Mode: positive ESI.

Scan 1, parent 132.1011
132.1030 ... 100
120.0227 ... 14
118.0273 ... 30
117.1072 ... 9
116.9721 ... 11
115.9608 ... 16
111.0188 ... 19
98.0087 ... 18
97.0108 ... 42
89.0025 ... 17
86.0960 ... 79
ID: Precursor loses CH2O2 to 86.0960. Low-mass fragments fit 86.0960 C5H12N+. Possible markers: 86.0960 (leucine or isoleucine immonium). Elutes at 13.2 min.

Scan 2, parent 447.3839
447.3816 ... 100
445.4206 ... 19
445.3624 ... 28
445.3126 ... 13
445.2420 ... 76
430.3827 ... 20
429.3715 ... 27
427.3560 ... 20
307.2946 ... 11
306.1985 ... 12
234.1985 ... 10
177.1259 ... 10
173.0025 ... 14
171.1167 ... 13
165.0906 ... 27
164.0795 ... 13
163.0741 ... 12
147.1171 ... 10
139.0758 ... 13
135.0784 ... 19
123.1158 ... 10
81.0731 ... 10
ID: Ion formula probably C29H51O3+. Elutes at 13.2 min.

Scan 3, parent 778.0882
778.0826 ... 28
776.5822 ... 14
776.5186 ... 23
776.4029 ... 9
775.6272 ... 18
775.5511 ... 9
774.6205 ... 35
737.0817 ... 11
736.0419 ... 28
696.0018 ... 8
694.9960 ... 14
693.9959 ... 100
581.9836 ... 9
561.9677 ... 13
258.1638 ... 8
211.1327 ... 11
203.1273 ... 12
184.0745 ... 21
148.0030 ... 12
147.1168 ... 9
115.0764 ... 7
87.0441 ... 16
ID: Precursor loses C3H6 to 736.0419. Low-mass fragments fit 147.1168 C11H15+, 87.0441 C4H7O2+. Elutes at 13.2 min.

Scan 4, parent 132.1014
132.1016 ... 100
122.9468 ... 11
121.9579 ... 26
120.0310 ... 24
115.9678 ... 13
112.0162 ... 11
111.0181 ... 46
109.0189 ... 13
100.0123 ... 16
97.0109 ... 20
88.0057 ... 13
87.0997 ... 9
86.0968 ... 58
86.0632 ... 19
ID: Ion C6H14NO2+, likely [M+H]+ of C6H13NO2; structure open. Some main peaks are unassigned, so the spectrum may be mixed. Elutes at 13.2 min.

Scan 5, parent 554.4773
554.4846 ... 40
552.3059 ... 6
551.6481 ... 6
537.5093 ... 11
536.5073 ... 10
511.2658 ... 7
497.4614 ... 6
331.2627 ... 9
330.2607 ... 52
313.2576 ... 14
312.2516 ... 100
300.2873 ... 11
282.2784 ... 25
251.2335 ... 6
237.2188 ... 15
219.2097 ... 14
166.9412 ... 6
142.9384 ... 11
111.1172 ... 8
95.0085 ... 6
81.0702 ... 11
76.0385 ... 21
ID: Ion C33H64NO5+, likely [M+H]+ of C33H63NO5; structure open. Confidence 0.84. Elutes at 13.2 min.
Possible structures for C33H63NO5 [M+H]+ (probability): Topostin B-553, CCCCCCCCCCCCCC(CC(=O)NCC(=O)O)OC(=O)CCCCCCCCCCCC(C)C (0.29); 2-(7-nonadecanoyloxydodecanoylamino)acetic acid, CCCCCCCCCCCCCCCCCCC(=O)OC(CCCCC)CCCCCC(=O)NCC(=O)O (0.04); 2-(9-decanoyloxyhenicosanoylamino)acetic acid, CCCCCCCCCCCCC(CCCCCCCC(=O)NCC(=O)O)OC(=O)CCCCCCCCC (0.04); 2-(9-undecanoyloxyicosanoylamino)acetic acid, CCCCCCCCCCCC(CCCCCCCC(=O)NCC(=O)O)OC(=O)CCCCCCCCCC (0.04); 2-(9-tetradecanoyloxyheptadecanoylamino)acetic acid, CCCCCCCCCCCCCC(=O)OC(CCCCCCCC)CCCCCCCC(=O)NCC(=O)O (0.03); not listed (0.56)
Annotated peaks: 330.2607: C18H36NO4+; 312.2516: C18H34NO3+; 300.2873: C18H38NO2+; 282.2784: C18H36NO+; 237.2188: C16H29O+; 219.2097: C16H27+; 111.1172: C8H15+; 81.0702: C6H9+; 76.0385: C2H6NO2+

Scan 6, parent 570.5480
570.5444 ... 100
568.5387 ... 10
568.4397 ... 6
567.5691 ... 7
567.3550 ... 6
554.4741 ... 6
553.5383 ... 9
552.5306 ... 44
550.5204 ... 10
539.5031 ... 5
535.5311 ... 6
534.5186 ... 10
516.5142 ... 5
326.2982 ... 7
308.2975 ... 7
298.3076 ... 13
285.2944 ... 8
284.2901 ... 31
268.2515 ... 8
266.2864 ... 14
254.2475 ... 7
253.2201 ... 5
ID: Ion formula C35H72NO4+; adduct and structure open. A better scan would help confirm this. Elutes at 13.2 min.

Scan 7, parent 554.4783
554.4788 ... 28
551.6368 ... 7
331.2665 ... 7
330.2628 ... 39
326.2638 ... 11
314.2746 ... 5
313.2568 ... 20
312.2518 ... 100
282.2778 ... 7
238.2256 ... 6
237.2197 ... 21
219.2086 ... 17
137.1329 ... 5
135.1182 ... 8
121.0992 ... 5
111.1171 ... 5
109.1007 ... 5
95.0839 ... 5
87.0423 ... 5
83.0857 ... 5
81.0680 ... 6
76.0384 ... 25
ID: Tentatively CC(C)CCCCCCCCCCCC(=O)OC(CCCCCCCCCCC(C)C)CC(=O)NCC(=O)O or a related isomer (C33H63NO5, [M+H]+). Likely class: Carboxylic acids and derivatives. Confidence 0.52. Elutes at 13.3 min.
Possible structures for C33H63NO5 [M+H]+ (probability): Topostin B-553, CCCCCCCCCCCCCC(CC(=O)NCC(=O)O)OC(=O)CCCCCCCCCCCC(C)C (0.17); CC(C)CCCCCCCCCCCC(=O)OC(CCCCCCCCCCC(C)C)CC(=O)NCC(=O)O (0.14); not listed (0.69)
Annotated peaks: 554.4788: precursor; 330.2628: C18H36NO4+; 312.2518: C18H34NO3+; 282.2778: C18H36NO+; 237.2197: C16H29O+; 219.2086: C16H27+; 137.1329: C10H17+; 111.1171: C8H15+; 109.1007: C8H13+; 83.0857: C6H11+; 76.0384: C2H6NO2+

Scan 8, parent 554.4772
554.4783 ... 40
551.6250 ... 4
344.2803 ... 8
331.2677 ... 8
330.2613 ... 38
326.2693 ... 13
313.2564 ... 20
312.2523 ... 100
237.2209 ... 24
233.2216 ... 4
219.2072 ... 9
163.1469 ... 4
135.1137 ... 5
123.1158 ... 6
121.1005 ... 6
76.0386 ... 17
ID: Tentatively CC(C)CCCCCCCCCCCC(=O)OC(CCCCCCCCCCC(C)C)CC(=O)NCC(=O)O or a related isomer (C33H63NO5, [M+H]+). Likely class: Carboxylic acids and derivatives. Confidence 0.52. Elutes at 13.3 min.
Possible structures for C33H63NO5 [M+H]+ (probability): Topostin B-553, CCCCCCCCCCCCCC(CC(=O)NCC(=O)O)OC(=O)CCCCCCCCCCCC(C)C (0.17); CC(C)CCCCCCCCCCCC(=O)OC(CCCCCCCCCCC(C)C)CC(=O)NCC(=O)O (0.14); not listed (0.69)
Annotated peaks: 554.4783: precursor; 344.2803: C19H38NO4+; 330.2613: C18H36NO4+; 326.2693: C19H36NO3+; 312.2523: C18H34NO3+; 237.2209: C16H29O+; 163.1469: C12H19+; 123.1158: C9H15+; 121.1005: C9H13+; 76.0386: C2H6NO2+

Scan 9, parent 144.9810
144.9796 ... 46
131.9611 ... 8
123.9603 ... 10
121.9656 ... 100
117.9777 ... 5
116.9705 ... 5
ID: Likely inorganic or metal-containing ion. Confidence 0.80. Elutes at 13.3 min.

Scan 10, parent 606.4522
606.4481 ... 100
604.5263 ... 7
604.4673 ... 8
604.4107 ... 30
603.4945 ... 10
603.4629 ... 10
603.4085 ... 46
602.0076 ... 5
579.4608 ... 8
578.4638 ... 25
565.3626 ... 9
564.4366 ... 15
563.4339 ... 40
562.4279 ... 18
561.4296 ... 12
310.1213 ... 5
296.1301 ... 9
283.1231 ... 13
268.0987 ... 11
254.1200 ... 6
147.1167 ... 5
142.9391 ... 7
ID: Precursor loses CH3NO to 561.4296. Low-mass fragments fit 147.1167 C11H15+. Elutes at 13.3 min.

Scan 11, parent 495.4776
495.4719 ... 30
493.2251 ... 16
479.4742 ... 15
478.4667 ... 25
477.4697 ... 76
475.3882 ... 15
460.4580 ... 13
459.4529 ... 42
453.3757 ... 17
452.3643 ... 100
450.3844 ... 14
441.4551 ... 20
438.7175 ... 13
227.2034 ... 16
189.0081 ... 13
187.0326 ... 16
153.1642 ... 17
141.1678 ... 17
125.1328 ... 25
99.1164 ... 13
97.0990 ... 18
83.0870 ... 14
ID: Ion formula probably C32H63O3+. Some main peaks are unassigned, so the spectrum may be mixed. Elutes at 13.4 min.

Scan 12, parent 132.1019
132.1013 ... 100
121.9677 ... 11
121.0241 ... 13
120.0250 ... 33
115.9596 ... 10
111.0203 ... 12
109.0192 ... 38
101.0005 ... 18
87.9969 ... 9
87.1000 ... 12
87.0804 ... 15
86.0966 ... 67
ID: Ion C6H14NO2+, likely [M+H]+ of C6H13NO2; structure open. Elutes at 13.4 min.

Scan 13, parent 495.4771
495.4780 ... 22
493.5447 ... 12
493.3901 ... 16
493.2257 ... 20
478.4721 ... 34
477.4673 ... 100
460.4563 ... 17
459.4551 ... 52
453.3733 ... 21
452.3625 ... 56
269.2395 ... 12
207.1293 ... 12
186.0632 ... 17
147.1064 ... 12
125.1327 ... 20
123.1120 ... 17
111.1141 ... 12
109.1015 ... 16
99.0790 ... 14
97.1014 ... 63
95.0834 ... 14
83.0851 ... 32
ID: Ion formula probably C32H63O3+. Likely class: Fatty Acyls. Confidence 0.87. Elutes at 13.4 min.
Annotated peaks: 495.4780: precursor; 477.4673: C32H61O2+; 459.4551: C32H59O+; 125.1327: C9H17+; 109.1015: C8H13+; 99.0790: C6H11O+; 97.1014: C7H13+; 83.0851: C6H11+

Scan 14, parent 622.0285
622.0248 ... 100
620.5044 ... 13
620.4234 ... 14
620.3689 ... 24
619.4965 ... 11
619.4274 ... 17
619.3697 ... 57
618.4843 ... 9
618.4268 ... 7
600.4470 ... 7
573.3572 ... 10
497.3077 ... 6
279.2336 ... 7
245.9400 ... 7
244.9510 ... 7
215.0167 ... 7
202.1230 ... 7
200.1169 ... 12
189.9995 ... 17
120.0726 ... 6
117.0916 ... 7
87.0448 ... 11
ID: Low-mass fragments fit 117.0916 C6H13O2+, 87.0448 C4H7O2+. Elutes at 13.4 min.

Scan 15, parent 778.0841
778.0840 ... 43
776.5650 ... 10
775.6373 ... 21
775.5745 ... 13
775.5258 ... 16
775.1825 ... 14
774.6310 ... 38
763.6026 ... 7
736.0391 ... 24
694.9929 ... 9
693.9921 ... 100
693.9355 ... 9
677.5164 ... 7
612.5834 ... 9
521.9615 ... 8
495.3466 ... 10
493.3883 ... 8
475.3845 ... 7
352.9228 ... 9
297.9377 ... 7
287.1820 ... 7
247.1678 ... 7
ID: Precursor loses C3H6 to 736.0391. Elutes at 13.4 min.

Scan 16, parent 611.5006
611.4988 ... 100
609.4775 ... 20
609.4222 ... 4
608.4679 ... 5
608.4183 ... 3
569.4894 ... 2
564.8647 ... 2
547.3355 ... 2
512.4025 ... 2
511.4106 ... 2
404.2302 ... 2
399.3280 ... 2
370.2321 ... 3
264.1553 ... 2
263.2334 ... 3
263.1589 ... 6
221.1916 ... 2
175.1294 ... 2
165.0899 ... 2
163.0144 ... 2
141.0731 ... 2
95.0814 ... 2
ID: Precursor loses C2H2O to 569.4894. Elutes at 13.5 min.

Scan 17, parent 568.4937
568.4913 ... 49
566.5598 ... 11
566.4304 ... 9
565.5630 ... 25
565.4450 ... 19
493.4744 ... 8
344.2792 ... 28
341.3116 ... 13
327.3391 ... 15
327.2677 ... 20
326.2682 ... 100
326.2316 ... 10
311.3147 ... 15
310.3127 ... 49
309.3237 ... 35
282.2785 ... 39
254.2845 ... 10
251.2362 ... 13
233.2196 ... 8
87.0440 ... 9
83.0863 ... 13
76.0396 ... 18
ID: Ion formula probably C34H66NO5+. Confidence 0.81. Elutes at 13.5 min.
Annotated peaks: 568.4913: precursor; 344.2792: C19H38NO4+; 326.2682: C19H36NO3+; 326.2316: C18H32NO4+; 282.2785: C18H36NO+; 254.2845: C17H36N+; 251.2362: C17H31O+; 87.0440: C4H7O2+; 83.0863: C6H11+; 76.0396: C2H6NO2+

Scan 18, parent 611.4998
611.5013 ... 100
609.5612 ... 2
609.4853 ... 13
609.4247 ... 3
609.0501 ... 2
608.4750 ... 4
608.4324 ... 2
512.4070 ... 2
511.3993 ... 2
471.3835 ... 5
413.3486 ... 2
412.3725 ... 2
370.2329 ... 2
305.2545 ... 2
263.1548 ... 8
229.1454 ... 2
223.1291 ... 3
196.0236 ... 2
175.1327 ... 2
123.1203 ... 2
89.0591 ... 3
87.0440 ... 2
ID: Low-mass fragments fit 89.0591 C4H9O2+, 87.0440 C4H7O2+. Possible markers: 89.0591 (polyethylene glycol unit). Elutes at 13.5 min.

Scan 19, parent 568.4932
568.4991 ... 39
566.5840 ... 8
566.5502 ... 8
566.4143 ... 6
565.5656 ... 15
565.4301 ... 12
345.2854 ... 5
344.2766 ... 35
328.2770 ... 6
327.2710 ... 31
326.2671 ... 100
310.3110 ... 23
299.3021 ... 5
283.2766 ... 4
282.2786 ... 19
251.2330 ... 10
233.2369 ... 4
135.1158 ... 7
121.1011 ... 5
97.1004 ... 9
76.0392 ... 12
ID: Tentatively CC(C)CCCCCCCCCCCC(=O)OC(CCCCCCCCCCCC(C)C)CC(=O)NCC(=O)O or a related isomer (C34H65NO5, [M+H]+). Likely class: Carboxylic acids and derivatives. Confidence 0.55. Elutes at 13.5 min.
Possible structures for C34H65NO5 [M+H]+ (probability): CC(C)CCCCCCCCCCCC(=O)OC(CCCCCCCCCCCC(C)C)CC(=O)NCC(=O)O (0.55); CCCCCCCCCCCCCCC(CC(=O)NCC(=O)O)OC(=O)CCCCCCCCCCCC(C)C (0.05); not listed (0.40)
Annotated peaks: 344.2766: C19H38NO4+; 326.2671: C19H36NO3+; 310.3110: C20H40NO+; 282.2786: C18H36NO+; 135.1158: C10H15+; 121.1011: C9H13+; 97.1004: C7H13+; 76.0392: C2H6NO2+

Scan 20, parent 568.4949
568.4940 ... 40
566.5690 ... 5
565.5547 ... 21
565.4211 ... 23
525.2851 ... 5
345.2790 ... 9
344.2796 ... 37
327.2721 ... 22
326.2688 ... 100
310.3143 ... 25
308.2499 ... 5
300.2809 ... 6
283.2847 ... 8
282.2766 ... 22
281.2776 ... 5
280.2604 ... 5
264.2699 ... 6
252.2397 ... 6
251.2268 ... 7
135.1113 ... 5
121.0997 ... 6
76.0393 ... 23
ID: Ion formula probably C34H66NO5+. Confidence 0.54. Elutes at 13.5 min.
Annotated peaks: 568.4940: precursor; 344.2796: C19H38NO4+; 326.2688: C19H36NO3+; 282.2766: C18H36NO+; 280.2604: C18H34NO+; 121.0997: C9H13+; 76.0393: C2H6NO2+

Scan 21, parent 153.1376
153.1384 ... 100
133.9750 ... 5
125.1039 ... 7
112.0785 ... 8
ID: Ion formula probably C9H17N2+. Elutes at 13.7 min.

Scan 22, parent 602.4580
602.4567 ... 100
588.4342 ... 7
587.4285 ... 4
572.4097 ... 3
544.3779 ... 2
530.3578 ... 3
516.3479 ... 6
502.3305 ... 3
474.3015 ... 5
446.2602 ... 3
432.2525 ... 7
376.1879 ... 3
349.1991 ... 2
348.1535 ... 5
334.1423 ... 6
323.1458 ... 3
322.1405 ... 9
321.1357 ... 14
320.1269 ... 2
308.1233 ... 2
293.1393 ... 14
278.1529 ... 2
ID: Tentative formulas, best first: C40H60NO3+ (score 0.14, explains 79%). Elutes at 13.7 min.

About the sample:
Sample origin: Mus musculus
Acquired on: Bruker impact HD (Q-TOF)
Preparation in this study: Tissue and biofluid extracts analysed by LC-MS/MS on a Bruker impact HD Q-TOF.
Run details: time: embryonic day 17.5; material: feces; treatment: saline (vehicle control)
Project: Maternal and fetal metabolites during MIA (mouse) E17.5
